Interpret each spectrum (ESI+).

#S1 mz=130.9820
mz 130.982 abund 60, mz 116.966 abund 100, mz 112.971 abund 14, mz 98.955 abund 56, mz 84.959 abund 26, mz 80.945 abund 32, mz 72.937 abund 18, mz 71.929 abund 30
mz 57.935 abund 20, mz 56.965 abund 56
Reads as inorganic or metal-containing ion. Confidence 0.80. RT = 1.1 min

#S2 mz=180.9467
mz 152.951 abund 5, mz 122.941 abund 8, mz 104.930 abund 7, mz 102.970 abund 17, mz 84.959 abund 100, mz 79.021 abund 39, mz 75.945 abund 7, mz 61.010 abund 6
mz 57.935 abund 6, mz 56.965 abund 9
Reads as inorganic or metal-containing ion. Confidence 0.80. RT = 1.1 min

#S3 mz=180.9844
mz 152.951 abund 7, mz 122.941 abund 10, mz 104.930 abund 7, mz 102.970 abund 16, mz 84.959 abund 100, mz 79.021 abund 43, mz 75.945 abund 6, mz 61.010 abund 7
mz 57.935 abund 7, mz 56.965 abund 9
Reads as inorganic or metal-containing ion. Confidence 0.80. RT = 1.1 min

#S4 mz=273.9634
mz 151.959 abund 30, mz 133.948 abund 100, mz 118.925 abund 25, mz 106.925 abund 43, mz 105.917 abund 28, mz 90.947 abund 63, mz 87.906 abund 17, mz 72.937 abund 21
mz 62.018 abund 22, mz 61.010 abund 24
Reads as inorganic or metal-containing ion. Confidence 0.80. RT = 1.1 min

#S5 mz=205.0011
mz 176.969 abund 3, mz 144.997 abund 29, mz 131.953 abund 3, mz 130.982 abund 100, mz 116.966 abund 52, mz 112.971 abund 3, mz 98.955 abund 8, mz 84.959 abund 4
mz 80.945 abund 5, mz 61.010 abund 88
Reads as inorganic or metal-containing ion. Confidence 0.80. RT = 1.1 min

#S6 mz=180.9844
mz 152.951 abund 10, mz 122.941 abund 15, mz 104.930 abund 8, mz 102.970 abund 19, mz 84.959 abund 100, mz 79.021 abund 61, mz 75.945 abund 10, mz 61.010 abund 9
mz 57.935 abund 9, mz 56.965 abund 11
Reads as inorganic or metal-containing ion. Confidence 0.80. RT = 1.1 min

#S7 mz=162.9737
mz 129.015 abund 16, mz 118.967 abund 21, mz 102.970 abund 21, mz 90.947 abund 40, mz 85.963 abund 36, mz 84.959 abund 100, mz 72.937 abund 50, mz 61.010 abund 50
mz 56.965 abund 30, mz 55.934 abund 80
Reads as inorganic or metal-containing ion. Confidence 0.80. RT = 1.1 min

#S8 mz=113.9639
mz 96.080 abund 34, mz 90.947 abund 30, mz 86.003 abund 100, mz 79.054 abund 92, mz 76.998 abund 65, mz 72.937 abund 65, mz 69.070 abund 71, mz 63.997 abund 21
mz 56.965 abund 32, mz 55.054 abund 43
Likely iron adduct ion: FeC2H4NO+. This scan alone may not settle the call. Confidence 0.95. RT = 1.1 min

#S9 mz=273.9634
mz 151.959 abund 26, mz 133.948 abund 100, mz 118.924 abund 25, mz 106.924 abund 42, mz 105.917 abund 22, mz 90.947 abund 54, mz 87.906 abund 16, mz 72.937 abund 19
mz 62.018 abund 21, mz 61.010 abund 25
Reads as inorganic or metal-containing ion. Confidence 0.80. RT = 1.1 min

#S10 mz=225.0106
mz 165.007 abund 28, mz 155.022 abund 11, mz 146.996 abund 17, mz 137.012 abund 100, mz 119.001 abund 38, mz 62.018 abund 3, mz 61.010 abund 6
Likely calcium adduct ion: CaC5H13O5S+. Confidence 0.54. RT = 1.1 min

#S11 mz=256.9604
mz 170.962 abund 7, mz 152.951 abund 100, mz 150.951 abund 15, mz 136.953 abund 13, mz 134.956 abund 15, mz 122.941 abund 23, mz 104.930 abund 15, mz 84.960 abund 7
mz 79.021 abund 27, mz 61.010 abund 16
Reads as inorganic or metal-containing ion. Confidence 0.80. RT = 1.1 min

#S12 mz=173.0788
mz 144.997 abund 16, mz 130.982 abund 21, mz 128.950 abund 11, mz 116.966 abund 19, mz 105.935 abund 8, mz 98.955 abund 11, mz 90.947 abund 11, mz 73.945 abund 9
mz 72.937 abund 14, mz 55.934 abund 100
Reads as inorganic or metal-containing ion. Confidence 0.80. RT = 1.1 min

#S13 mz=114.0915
mz 114.091 abund 100 C6H12NO+ (precursor), mz 96.080 abund 30 C6H10N+, mz 95.009 abund 69, mz 90.947 abund 20, mz 86.003 abund 51, mz 79.054 abund 72 C6H7+, mz 72.937 abund 42, mz 69.070 abund 57 C5H9+
mz 56.965 abund 23, mz 55.054 abund 33 C4H7+
Likely formula C6H11NO ([M+H]+, ion C6H12NO+). Confidence 0.90. RT = 1.1 min.
Possible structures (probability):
Caprolactam, OC1=NCCCCC1 as [M+H]+, p=0.25
Leucine, CC(C)CC(N)C(=O)O as [M+H-H2O]+, p=0.09
2-aminohex-5-en-3-one, C=CCC(=O)C(C)N as [M+H]+, p=0.04
something else, p=0.62

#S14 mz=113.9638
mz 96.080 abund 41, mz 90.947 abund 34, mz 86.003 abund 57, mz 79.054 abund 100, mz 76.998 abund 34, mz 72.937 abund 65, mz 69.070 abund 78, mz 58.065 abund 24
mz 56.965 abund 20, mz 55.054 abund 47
Likely iron adduct ion: FeC2H4NO+. This scan alone may not settle the call. Confidence 0.95. RT = 1.1 min

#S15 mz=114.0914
mz 114.091 abund 100 C6H12NO+ (precursor), mz 96.080 abund 29 C6H10N+, mz 95.009 abund 42, mz 90.947 abund 21, mz 86.003 abund 28, mz 79.054 abund 72 C6H7+, mz 72.937 abund 42, mz 69.070 abund 56 C5H9+
mz 58.065 abund 14 C3H8N+, mz 55.054 abund 32 C4H7+
Likely formula C6H11NO ([M+H]+, ion C6H12NO+). Confidence 0.76. RT = 1.1 min.
Possible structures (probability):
Caprolactam, OC1=NCCCCC1 as [M+H]+, p=0.12
Aminocaproic acid, NCCCCCC(=O)O as [M+H-H2O]+, p=0.04
Leucine, CC(C)CC(N)C(=O)O as [M+H-H2O]+, p=0.04
3-iminohexan-2-one, CCCC(=N)C(C)=O as [M+H]+, p=0.03
something else, p=0.77

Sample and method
Run type: blank
Method: Orbitrap ID-X, LC-MS/MS
Project: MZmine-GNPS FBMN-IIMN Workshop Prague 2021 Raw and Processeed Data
